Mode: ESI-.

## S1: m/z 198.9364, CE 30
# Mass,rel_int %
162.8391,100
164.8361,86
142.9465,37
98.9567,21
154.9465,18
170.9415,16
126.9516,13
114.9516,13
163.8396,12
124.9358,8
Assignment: Reads as inorganic or metal-containing ion. Estimated probability 0.80. Elutes at 468 s.

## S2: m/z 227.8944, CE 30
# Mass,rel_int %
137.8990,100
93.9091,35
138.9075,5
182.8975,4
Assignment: Reads as inorganic or metal-containing ion. Estimated probability 0.80. Elutes at 466 s.

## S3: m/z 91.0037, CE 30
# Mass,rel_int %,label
44.9982,100,CHO2- (CH2O2 lost)
Assignment: Composition C2H3O4-; not identified further. This scan alone may not settle the call. Estimated probability 0.95. Elutes at 467 s.

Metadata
Organism: Lacticaseibacillus casei
MS platform: Thermo Orbitrap Exploris 120
Study design: Evolved and wild-type Lacticaseibacillus casei were exposed to hydrogen peroxide oxidative stress for 2 hours. Untargeted metabolomics compared the metabolic pathways of the two strains in positive and negative ion modes.
Sample: material: bacterial cells; treatment: hydrogen peroxide oxidative stress; dose: 1.5 mM; medium: MRS; method: negative ion mode, reversed phase; genotype: wild type; time: 2 hours
Title: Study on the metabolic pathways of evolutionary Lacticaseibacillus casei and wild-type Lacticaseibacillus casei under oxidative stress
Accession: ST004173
